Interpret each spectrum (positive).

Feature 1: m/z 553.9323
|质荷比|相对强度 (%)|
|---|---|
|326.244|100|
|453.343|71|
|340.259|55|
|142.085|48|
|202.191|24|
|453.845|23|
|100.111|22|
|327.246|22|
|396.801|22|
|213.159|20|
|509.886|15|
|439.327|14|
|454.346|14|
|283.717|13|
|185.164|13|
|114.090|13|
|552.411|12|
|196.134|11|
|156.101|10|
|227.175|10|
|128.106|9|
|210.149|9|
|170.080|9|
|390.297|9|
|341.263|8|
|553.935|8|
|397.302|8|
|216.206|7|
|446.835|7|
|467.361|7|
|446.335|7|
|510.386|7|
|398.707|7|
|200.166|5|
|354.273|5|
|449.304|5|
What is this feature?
Fragments with one fitting formula: 100.111 C6H14N+. Formula: undetermined. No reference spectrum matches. Elutes at 7.6 min.

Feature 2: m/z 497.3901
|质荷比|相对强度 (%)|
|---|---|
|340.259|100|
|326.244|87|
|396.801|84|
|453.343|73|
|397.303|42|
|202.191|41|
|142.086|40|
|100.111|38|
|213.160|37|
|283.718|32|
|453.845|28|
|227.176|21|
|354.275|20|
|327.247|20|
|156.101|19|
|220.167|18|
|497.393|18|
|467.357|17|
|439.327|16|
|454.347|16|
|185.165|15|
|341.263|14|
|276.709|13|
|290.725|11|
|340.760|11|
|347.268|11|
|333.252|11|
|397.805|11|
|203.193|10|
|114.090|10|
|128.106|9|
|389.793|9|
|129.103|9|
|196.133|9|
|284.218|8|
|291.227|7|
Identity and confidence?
Fragments with one fitting formula: 100.111 C6H14N+. Formula: undetermined. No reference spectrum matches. Elutes at 7.0 min.

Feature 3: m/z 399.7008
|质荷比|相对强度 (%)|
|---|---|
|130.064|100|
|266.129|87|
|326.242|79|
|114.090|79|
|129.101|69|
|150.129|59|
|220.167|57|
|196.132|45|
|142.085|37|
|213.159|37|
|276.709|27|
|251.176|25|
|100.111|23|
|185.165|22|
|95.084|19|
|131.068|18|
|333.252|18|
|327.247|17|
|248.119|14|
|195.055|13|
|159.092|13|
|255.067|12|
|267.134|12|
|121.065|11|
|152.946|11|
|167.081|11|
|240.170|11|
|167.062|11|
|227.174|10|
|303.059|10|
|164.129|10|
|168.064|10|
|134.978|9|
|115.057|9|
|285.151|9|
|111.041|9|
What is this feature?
Fragments with one fitting formula: 150.129 C10H16N+, 100.111 C6H14N+. Formula: undetermined. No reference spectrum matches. Elutes at 7.5 min.

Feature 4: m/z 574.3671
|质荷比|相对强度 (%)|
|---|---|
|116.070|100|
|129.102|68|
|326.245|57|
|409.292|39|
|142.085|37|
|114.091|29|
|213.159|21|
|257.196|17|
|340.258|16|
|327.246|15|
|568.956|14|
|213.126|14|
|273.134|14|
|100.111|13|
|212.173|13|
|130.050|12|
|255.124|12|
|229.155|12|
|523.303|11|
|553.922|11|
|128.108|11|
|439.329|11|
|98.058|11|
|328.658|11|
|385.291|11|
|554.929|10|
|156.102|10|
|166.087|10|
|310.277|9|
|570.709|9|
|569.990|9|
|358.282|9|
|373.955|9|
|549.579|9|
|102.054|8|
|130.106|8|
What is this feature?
Fragments with one fitting formula: 128.108 C7H14NO+, 116.070 C5H10NO2+, 102.054 C4H8NO2+, 100.111 C6H14N+. Formula: undetermined. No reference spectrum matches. Elutes at 6.8 min.

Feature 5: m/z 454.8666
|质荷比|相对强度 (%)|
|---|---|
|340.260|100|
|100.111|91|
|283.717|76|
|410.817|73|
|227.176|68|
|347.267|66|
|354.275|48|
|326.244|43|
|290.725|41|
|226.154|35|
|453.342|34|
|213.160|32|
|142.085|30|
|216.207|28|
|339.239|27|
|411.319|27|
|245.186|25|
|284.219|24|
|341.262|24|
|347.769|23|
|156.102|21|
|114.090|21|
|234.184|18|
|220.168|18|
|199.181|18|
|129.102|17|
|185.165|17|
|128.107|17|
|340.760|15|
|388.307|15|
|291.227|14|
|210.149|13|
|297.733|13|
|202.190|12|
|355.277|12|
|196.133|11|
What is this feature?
Fragments with one fitting formula: 100.111 C6H14N+. Formula: undetermined. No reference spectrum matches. Elutes at 7.0 min.

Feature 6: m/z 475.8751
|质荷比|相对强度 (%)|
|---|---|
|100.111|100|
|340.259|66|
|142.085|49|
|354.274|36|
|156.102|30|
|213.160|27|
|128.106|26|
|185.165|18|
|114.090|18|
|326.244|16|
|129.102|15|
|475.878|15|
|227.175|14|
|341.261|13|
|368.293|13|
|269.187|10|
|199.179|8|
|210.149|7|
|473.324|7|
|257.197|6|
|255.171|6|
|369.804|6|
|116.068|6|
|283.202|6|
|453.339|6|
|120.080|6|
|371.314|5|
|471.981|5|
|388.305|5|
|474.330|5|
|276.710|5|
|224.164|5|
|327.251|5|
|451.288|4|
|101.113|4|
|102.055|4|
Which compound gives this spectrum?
Fragments with one fitting formula: 116.068 C5H10NO2+, 100.111 C6H14N+. Formula: undetermined. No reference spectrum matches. Elutes at 7.1 min.

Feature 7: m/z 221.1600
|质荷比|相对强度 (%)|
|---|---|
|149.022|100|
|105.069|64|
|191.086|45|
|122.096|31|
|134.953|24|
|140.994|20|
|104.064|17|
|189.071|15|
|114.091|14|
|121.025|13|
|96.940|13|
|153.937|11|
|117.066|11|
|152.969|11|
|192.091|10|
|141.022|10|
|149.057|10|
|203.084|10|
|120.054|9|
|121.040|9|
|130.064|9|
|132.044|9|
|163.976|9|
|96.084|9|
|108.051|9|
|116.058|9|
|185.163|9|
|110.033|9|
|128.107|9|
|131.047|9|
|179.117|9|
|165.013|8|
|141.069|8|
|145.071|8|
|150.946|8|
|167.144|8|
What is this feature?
Formula: undetermined. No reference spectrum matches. Elutes at 8.0 min.

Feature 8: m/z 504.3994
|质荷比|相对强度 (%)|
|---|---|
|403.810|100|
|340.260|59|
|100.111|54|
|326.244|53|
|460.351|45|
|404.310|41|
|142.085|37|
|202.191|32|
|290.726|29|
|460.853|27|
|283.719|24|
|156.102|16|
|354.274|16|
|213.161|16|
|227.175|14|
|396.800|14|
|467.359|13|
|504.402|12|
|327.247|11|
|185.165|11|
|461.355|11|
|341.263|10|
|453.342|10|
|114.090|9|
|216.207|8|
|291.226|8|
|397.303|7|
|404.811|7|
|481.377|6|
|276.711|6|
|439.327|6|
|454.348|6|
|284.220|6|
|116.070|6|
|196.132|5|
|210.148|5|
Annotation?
Fragments with one fitting formula: 116.070 C5H10NO2+, 100.111 C6H14N+. Formula: undetermined. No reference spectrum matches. Elutes at 7.3 min.

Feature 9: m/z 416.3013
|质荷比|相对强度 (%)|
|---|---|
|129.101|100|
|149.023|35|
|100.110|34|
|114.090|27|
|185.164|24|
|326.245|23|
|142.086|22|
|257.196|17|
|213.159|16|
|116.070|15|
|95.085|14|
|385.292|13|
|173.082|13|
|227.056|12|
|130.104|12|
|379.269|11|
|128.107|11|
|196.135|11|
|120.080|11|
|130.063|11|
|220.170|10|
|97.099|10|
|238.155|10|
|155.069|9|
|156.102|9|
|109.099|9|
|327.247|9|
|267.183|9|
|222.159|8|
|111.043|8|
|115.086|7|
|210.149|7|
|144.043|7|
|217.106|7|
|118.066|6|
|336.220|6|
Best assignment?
Fragments with one fitting formula: 116.070 C5H10NO2+, 115.086 C5H11N2O+, 100.110 C6H14N+, 97.099 C7H13+. Formula: undetermined. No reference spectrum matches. Elutes at 6.9 min.

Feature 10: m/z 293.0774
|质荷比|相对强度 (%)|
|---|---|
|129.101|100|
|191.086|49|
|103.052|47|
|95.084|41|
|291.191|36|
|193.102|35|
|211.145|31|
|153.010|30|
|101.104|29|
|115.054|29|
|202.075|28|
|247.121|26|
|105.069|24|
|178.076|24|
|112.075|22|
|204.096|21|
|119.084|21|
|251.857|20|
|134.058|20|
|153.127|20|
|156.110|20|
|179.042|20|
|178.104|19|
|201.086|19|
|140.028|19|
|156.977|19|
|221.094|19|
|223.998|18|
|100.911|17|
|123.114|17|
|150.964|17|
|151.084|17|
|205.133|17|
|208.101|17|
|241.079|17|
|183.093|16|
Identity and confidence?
Formula candidates: C10H17N2O6S+ (score 0.08, explains 76%). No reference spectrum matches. Elutes at 7.6 min.

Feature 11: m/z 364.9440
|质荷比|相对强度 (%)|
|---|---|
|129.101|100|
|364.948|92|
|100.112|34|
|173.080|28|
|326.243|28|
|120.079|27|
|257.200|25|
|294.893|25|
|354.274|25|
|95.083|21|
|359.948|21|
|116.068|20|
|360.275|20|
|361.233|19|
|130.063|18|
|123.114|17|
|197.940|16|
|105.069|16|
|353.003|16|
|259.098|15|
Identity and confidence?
Fragments with one fitting formula: 116.068 C5H10NO2+, 100.112 C6H14N+. Formula: undetermined. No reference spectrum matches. Elutes at 7.1 min.

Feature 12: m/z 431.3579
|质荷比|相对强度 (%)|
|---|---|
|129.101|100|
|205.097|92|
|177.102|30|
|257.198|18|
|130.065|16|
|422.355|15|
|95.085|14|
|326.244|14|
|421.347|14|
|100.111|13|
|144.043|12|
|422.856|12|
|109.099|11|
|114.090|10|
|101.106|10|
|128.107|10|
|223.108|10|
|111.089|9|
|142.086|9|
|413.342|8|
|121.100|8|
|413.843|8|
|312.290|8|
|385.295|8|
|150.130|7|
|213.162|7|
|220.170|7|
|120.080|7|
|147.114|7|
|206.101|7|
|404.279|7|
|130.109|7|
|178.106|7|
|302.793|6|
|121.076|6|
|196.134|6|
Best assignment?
Fragments with one fitting formula: 101.106 C5H13N2+, 100.111 C6H14N+. Formula candidates: C27H47N2O2+ (score 0.15, explains 75%). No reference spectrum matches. Elutes at 7.1 min.

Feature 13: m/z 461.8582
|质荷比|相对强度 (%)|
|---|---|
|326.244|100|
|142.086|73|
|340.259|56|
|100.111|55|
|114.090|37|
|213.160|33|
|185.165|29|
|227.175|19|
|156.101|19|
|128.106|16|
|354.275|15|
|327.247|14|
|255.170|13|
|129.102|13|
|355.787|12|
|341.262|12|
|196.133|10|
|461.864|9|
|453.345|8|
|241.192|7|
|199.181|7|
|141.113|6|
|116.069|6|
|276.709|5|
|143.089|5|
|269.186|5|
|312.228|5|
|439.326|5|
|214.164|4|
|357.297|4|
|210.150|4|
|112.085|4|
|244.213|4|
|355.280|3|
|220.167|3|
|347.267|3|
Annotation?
Fragments with one fitting formula: 116.069 C5H10NO2+, 100.111 C6H14N+. Formula: undetermined. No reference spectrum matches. Elutes at 6.8 min.

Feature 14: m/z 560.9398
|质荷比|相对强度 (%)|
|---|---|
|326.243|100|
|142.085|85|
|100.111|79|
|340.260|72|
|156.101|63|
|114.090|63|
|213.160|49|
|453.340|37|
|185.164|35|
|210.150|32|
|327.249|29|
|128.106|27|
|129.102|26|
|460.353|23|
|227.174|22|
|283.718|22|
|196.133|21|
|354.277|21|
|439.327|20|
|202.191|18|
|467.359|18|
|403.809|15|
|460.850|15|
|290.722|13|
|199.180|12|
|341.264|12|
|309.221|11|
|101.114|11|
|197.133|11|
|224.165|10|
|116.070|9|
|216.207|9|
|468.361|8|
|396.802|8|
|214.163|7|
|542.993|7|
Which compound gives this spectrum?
Fragments with one fitting formula: 116.070 C5H10NO2+, 100.111 C6H14N+. Formula: undetermined. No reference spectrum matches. Elutes at 7.7 min.

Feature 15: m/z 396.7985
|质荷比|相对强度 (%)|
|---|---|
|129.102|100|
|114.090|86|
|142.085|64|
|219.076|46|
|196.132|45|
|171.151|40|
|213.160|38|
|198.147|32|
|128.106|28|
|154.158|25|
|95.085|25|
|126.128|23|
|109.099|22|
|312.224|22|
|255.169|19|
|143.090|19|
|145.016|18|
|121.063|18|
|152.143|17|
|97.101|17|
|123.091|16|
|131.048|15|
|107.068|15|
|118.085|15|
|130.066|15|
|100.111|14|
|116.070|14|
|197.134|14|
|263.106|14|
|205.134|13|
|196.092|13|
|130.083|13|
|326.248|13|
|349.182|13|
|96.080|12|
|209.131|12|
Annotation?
Fragments with one fitting formula: 154.158 C10H20N+, 126.128 C8H16N+, 118.085 C5H12NO2+, 107.068 C4H11O3+, 97.101 C7H13+. Formula: undetermined. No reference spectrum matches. Elutes at 7.4 min.

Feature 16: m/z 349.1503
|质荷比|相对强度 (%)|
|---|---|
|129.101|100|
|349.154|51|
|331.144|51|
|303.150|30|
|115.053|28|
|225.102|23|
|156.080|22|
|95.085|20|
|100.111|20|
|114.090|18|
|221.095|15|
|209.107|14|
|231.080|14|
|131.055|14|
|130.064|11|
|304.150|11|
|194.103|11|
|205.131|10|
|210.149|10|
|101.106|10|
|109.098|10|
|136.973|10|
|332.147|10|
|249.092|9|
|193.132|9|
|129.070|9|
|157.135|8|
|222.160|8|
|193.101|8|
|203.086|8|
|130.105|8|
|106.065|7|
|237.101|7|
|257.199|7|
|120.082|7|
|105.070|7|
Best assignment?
Fragments with one fitting formula: 101.106 C5H13N2+, 100.111 C6H14N+. Formula: undetermined. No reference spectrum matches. Elutes at 7.4 min.

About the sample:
Sample origin: Photorhabdus or Xenorhabdus
Mass spectrometer: impact
Preparation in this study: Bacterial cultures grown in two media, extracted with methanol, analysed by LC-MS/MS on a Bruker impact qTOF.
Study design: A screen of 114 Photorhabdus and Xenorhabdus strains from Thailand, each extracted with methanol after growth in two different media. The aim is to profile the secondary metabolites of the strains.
Method: Bruker impact qTOF LC-MS/MS
Extract: methanol
Material: bacterial culture extract
Title: PhotoXeno Thai screen
